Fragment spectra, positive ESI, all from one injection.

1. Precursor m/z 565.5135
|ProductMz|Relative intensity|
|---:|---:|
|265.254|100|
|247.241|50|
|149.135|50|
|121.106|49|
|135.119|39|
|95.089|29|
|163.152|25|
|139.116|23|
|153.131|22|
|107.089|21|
Ion formula probably C36H69O4+. A better scan would help confirm this. Much of the strong signal is not assigned to this ion. RT = 532 s

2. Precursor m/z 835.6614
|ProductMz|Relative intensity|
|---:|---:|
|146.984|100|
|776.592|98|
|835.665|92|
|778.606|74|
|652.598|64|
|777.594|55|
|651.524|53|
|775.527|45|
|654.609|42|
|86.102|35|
Likely the lipid SM 42:2;O2 (C47H93N2O6P, [M+Na]+). RT = 533 s.
Annotated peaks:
  835.665: C47H93N2NaO6P+ precursor
  778.606: C44H86NNaO6P+ (C3H7N lost)
  777.594: C43H83N2NaO6P+ (C4H10 lost)
  776.592: C44H84NNaO6P+ (C3H9N lost)
  146.984: C4H4O4P+

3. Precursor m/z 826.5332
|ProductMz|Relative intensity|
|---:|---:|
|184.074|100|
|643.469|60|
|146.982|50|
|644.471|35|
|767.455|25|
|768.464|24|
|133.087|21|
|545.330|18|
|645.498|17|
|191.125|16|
Likely the lipid PC 40:10 (C48H76NO8P, [M+H]+). A better scan would help confirm this. RT = 534 s.
Annotated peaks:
  768.464: C44H67NO8P+ (C4H10 lost)
  545.330: C35H45O5+
  184.074: C5H15NO4P+

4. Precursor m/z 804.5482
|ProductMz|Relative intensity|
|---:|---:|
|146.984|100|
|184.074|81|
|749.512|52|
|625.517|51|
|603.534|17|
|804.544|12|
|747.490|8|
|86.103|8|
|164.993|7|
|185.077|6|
Likely formula C46H78NO8P ([M+H]+, ion C46H79NO8P+). A better scan would help confirm this. RT = 534 s.
Annotated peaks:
  749.512: C43H74O8P+ (C3H5N lost)
  747.490: C43H72O8P+ (C3H7N lost)
  603.534: C39H71O4+
  184.074: C5H15NO4P+
  146.984: C4H4O4P+

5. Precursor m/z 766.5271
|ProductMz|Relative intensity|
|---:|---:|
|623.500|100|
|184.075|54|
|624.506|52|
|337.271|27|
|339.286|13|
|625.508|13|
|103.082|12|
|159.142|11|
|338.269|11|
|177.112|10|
Ion formula C43H77NO8P+; adduct and structure open. A better scan would help confirm this. RT = 540 s.
Annotated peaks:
  338.269: C20H36NO3+
  337.271: C21H37O3+

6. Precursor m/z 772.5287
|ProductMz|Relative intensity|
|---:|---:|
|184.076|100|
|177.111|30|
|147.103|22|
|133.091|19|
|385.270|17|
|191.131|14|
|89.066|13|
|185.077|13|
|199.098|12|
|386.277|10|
Ion formula probably C45H75NO7P+. RT = 544 s.
Annotated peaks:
  385.270: C18H42O6P+
  199.098: C10H15O4+
  184.076: C12H10NO+
  147.103: C7H15O3+

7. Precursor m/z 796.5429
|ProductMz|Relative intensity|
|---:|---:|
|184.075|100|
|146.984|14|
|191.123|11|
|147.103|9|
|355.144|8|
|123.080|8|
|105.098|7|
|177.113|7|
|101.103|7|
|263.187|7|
Likely formula C44H78NO9P ([M+H]+, ion C44H79NO9P+). Class: Glycerophospholipids. RT = 548 s.
Annotated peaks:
  355.144: C21H24O3P+
  263.187: C13H27O5+
  147.103: C7H15O3+
  146.984: C4H4O4P+
  123.080: C8H11O+

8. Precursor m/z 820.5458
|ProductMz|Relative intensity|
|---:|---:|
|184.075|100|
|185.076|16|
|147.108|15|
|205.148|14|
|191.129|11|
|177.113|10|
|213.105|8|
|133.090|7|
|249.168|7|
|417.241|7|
Likely the lipid PC 38:7;O (C46H78NO9P, [M+H]+). RT = 550 s.
Annotated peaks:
  249.168: C12H25O5+
  191.129: C9H19O4+

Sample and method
Species: Mus musculus
MS platform: maXis 4G
Run details: treatment: taurocholic acid gavage; extract: methanol-water (7:3); material: gallbladder
Study: Bile acids gavage experiment
Tags: bile acids, mice
